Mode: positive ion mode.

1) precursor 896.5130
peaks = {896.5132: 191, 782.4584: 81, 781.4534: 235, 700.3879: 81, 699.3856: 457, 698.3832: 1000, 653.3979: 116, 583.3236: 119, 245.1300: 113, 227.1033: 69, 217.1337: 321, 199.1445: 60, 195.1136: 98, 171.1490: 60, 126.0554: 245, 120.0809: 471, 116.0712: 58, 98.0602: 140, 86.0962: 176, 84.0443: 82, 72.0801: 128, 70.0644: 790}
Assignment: By mass alone: 171.1490 C9H19N2O+, 126.0554 C6H8NO2+, 120.0809 C8H10N+, 116.0712 C5H10NO2+, 98.0602 C5H8NO+, 86.0962 C5H12N+, 84.0443 C4H6NO+. Possible markers: 120.0809 (phenylalanine immonium), 86.0962 (leucine or isoleucine immonium). Formula: undetermined. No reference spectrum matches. Retention 9.8 min.

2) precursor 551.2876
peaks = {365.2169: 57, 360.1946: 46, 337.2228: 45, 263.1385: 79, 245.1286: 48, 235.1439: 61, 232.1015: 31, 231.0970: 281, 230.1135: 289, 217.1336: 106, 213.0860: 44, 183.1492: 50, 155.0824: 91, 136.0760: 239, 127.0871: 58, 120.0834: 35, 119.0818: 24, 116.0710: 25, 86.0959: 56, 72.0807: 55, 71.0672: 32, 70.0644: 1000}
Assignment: By mass alone: 136.0760 C8H10NO+, 127.0871 C6H11N2O+, 86.0959 C5H12N+, 72.0807 C4H10N+. Possible markers: 136.0760 (tyrosine immonium). Formula: undetermined. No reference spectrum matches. Retention 9.8 min.

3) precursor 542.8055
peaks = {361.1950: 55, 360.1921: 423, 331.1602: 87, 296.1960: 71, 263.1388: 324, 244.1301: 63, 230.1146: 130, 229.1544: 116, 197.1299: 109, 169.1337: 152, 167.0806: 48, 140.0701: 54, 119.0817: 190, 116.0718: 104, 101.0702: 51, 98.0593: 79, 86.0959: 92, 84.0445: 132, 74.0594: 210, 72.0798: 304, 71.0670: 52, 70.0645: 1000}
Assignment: By mass alone: 169.1337 C9H17N2O+, 119.0817 C4H11N2O2+, 86.0959 C5H12N+, 84.0445 C4H6NO+, 74.0594 C3H8NO+, 70.0645 C4H8N+. Possible markers: 70.0645 (proline immonium). Formula: undetermined. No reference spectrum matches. Retention 9.8 min.

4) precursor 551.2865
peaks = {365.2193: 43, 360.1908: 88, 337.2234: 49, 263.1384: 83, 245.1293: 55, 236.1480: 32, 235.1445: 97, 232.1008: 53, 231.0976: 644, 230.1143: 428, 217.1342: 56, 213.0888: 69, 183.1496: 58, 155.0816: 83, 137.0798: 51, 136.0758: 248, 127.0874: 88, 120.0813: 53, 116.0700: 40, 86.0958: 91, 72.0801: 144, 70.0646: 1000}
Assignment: By mass alone: 155.0816 C7H11N2O2+, 136.0758 C8H10NO+, 120.0813 C8H10N+, 86.0958 C5H12N+, 72.0801 C4H10N+, 70.0646 C4H8N+. Possible markers: 136.0758 (tyrosine immonium), 70.0646 (proline immonium). Formula candidates: C30H39N4O6+ (89% of fragment height). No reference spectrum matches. Retention 9.8 min.

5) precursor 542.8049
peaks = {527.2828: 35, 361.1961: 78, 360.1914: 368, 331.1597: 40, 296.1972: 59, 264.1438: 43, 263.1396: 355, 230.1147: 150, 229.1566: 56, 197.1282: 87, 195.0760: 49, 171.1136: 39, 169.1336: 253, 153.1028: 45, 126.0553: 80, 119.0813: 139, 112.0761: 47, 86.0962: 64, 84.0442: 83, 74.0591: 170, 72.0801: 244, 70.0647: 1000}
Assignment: By mass alone: 169.1336 C9H17N2O+, 126.0553 C6H8NO2+, 119.0813 C4H11N2O2+, 86.0962 C5H12N+, 84.0442 C4H6NO+, 72.0801 C4H10N+, 70.0647 C4H8N+. Possible markers: 70.0647 (proline immonium). Formula: undetermined. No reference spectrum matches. Retention 9.8 min.

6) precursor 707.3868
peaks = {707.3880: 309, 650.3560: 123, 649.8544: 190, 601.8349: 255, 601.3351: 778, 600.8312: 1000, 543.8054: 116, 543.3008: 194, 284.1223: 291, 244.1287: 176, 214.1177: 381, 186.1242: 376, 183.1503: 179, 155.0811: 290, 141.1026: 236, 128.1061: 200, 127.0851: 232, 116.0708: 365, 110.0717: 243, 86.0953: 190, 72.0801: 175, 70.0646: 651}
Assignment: By mass alone: 141.1026 C7H13N2O+, 116.0708 C5H10NO2+, 70.0646 C4H8N+. Possible markers: 70.0646 (proline immonium). Formula: undetermined. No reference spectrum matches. Retention 9.8 min.

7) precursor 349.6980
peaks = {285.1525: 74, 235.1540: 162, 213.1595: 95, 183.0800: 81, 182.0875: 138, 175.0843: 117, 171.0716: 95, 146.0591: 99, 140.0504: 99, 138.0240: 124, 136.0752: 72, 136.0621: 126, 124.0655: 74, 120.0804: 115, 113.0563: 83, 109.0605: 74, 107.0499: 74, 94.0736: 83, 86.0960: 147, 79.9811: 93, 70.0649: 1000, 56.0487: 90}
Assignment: By mass alone: 136.0621 C5H6N5+, 120.0804 C8H10N+, 107.0499 C7H7O+, 86.0960 C5H12N+, 70.0649 C4H8N+. Possible markers: 70.0649 (proline immonium). Formula: undetermined. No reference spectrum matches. Retention 9.8 min.

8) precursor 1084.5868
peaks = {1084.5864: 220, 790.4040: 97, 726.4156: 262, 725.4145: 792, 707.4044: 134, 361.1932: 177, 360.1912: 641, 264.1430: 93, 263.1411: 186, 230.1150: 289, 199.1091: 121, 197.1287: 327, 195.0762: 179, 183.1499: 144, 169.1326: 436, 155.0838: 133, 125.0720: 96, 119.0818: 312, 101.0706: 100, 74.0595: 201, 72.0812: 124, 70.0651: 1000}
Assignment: By mass alone: 119.0818 C4H11N2O2+, 101.0706 C4H9N2O+, 74.0595 C3H8NO+, 72.0812 C4H10N+, 70.0651 C4H8N+. Possible markers: 70.0651 (proline immonium). Formula: undetermined. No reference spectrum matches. Retention 9.8 min.

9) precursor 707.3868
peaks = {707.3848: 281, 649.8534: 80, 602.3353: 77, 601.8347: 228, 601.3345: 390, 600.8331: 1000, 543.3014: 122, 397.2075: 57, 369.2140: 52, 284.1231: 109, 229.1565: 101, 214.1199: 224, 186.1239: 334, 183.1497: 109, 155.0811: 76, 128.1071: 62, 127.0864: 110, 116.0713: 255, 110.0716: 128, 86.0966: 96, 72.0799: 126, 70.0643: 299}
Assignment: By mass alone: 128.1071 C7H14NO+, 127.0864 C6H11N2O+, 116.0713 C5H10NO2+, 110.0716 C5H8N3+, 86.0966 C5H12N+. Formula: undetermined. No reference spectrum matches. Retention 9.8 min.

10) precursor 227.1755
peaks = {227.1755: (147, "precursor"), 214.0591: 47, 199.1830: 34, 182.1551: 84, 182.0799: 53, 181.0759: 51, 166.9583: 47, 155.1603: 39, 154.1603: 286, 154.0634: 49, 125.0940: 28, 114.0915: (189, "C6H12NO+"), 98.0965: (67, "C6H12N+"), 98.0709: 38, 94.9681: 38, 90.9794: 40, 90.0547: (46, "C3H8NO2+"), 87.0993: 57, 86.0959: (1000, "C5H12N+"), 70.0639: 48, 69.0691: (170, "C5H9+"), 57.0694: (49, "C4H9+")}
Assignment: Ion formula C12H23N2O2+; adduct and structure open. This scan alone may not settle the call. Retention 9.8 min.
Candidates, with the chance of each: Leucylleucine, CC(C)CC(N)C(=O)NC(CC(C)C)C(=O)O as [M+H-H2O]+, p=0.23 | Cyclo(L-leucyl-leucyl), CC(C)CC1NC(=O)C(CC(C)C)NC1=O as [M+H]+, p=0.19 | Cyclo-(Leu-Ile), CCC(C)C1N=C(O)C(CC(C)C)N=C1O as [M+H]+, p=0.16 | something else, p=0.42

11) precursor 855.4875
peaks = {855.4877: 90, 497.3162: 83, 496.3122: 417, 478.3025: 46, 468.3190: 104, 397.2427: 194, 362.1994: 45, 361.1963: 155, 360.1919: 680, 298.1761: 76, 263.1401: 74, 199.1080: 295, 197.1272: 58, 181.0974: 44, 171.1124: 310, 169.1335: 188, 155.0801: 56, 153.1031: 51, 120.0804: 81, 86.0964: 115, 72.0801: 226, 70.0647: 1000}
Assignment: By mass alone: 169.1335 C9H17N2O+, 120.0804 C8H10N+, 86.0964 C5H12N+, 70.0647 C4H8N+. Possible markers: 70.0647 (proline immonium). Formula: undetermined. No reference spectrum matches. Retention 9.8 min.

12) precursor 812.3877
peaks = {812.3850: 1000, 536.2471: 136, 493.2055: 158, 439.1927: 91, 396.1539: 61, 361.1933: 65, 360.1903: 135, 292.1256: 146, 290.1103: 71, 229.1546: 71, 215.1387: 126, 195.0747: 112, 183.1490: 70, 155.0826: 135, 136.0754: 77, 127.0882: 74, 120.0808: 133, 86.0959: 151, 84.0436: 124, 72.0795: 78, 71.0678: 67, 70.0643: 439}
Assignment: By mass alone: 120.0808 C8H10N+, 86.0959 C5H12N+. Possible markers: 120.0808 (phenylalanine immonium), 86.0959 (leucine or isoleucine immonium). Formula: undetermined. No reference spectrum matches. Retention 9.8 min.

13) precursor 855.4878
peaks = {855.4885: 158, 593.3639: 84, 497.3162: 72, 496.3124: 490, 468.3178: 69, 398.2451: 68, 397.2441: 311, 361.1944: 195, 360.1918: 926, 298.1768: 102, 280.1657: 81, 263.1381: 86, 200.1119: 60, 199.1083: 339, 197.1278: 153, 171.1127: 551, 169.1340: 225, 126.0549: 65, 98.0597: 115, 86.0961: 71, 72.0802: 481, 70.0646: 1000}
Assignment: By mass alone: 169.1340 C9H17N2O+, 126.0549 C6H8NO2+, 86.0961 C5H12N+, 72.0802 C4H10N+, 70.0646 C4H8N+. Possible markers: 70.0646 (proline immonium). Formula: undetermined. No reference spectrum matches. Retention 9.8 min.

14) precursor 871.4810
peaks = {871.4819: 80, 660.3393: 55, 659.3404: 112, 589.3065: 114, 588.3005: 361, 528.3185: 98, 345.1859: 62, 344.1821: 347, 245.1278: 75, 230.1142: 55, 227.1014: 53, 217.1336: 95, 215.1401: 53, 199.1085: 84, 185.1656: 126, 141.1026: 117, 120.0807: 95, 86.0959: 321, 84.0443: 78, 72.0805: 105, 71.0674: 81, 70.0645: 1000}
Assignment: By mass alone: 141.1026 C7H13N2O+, 120.0807 C8H10N+, 86.0959 C5H12N+, 84.0443 C4H6NO+, 72.0805 C4H10N+, 70.0645 C4H8N+. Possible markers: 86.0959 (leucine or isoleucine immonium), 70.0645 (proline immonium). Formula: undetermined. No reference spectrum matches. Retention 9.8 min.

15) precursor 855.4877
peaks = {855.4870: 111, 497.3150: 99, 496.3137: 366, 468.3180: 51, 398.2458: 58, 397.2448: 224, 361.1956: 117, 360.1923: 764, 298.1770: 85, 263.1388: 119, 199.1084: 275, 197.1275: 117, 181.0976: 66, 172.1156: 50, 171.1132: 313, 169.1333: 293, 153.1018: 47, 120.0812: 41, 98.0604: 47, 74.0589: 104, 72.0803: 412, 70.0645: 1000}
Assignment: By mass alone: 171.1132 C8H15N2O2+, 72.0803 C4H10N+. Formula: undetermined. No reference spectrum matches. Retention 9.8 min.

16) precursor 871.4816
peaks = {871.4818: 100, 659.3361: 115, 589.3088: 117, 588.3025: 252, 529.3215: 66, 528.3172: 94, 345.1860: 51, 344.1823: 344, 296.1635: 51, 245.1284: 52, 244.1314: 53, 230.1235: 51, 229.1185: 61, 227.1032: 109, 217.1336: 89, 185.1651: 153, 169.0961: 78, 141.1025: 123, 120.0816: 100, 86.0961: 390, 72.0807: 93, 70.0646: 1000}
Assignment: By mass alone: 141.1025 C7H13N2O+, 86.0961 C5H12N+, 72.0807 C4H10N+, 70.0646 C4H8N+. Possible markers: 86.0961 (leucine or isoleucine immonium), 70.0646 (proline immonium). Formula: undetermined. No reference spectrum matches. Retention 9.8 min.

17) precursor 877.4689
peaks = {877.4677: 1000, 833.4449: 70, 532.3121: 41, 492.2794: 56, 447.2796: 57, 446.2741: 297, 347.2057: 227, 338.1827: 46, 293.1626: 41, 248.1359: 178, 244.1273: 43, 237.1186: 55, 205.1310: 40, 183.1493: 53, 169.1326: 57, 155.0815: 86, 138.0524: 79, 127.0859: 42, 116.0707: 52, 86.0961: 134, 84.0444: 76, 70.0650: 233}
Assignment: By mass alone: 155.0815 C7H11N2O2+, 116.0707 C5H10NO2+, 86.0961 C5H12N+, 84.0444 C4H6NO+, 70.0650 C4H8N+. Possible markers: 86.0961 (leucine or isoleucine immonium), 84.0444 (glutamate or glutamine fragment), 70.0650 (proline immonium). Formula: undetermined. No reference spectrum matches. Retention 9.8 min.

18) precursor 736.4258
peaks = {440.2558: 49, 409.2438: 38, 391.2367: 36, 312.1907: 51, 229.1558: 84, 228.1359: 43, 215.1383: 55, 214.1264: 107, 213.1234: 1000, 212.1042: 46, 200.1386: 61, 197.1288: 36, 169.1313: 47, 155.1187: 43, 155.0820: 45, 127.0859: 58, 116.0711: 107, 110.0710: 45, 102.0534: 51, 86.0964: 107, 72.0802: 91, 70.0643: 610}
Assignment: By mass alone: 116.0711 C5H10NO2+, 86.0964 C5H12N+, 72.0802 C4H10N+. Formula: undetermined. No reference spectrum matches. Retention 9.8 min.

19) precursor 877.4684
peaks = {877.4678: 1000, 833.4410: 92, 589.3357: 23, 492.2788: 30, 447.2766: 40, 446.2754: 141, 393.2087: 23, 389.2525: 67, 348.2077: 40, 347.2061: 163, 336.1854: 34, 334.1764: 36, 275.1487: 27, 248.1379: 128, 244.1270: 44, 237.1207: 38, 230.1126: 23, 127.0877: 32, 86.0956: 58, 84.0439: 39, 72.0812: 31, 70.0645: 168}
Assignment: By mass alone: 84.0439 C4H6NO+, 72.0812 C4H10N+, 70.0645 C4H8N+. Possible markers: 84.0439 (glutamate or glutamine fragment), 70.0645 (proline immonium). Formula: undetermined. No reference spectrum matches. Retention 9.9 min.

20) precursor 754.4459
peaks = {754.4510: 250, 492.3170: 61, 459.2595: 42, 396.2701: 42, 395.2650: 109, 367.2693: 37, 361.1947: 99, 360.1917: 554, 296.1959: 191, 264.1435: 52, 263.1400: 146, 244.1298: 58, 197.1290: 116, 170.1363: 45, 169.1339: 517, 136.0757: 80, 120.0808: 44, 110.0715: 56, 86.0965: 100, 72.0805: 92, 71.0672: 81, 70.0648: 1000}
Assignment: By mass alone: 169.1339 C9H17N2O+, 136.0757 C8H10NO+, 110.0715 C5H8N3+, 86.0965 C5H12N+, 72.0805 C4H10N+, 70.0648 C4H8N+. Possible markers: 70.0648 (proline immonium). Formula: undetermined. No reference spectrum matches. Retention 9.9 min.

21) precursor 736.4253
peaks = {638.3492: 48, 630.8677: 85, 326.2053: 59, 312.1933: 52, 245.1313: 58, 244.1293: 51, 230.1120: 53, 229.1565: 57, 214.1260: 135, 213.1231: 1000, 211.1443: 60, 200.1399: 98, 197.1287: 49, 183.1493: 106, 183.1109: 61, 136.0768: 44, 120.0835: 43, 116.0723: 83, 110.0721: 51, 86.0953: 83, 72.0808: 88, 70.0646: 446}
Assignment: By mass alone: 72.0808 C4H10N+, 70.0646 C4H8N+. Possible markers: 70.0646 (proline immonium). Formula: undetermined. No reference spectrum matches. Retention 9.9 min.

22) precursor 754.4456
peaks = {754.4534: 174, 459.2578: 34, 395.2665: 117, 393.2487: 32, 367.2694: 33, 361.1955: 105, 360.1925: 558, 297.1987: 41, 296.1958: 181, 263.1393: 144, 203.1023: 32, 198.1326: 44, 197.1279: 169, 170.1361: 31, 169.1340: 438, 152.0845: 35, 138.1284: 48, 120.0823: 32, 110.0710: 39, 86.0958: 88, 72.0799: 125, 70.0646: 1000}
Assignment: By mass alone: 169.1340 C9H17N2O+, 86.0958 C5H12N+, 70.0646 C4H8N+. Possible markers: 70.0646 (proline immonium). Formula: undetermined. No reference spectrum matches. Retention 9.9 min.

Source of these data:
Source: Pseudomonas aeruginosa
Instrument: timsTOF Pro
Medium: LB medium
Material: bacterial cell pellet
Extract: methanol
Time: grown to OD600 about 2
Method: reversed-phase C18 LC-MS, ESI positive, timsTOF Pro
Strain: isolate ESP067
Project: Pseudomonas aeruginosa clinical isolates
Keywords: Pseudomonas aeruginosa
Repository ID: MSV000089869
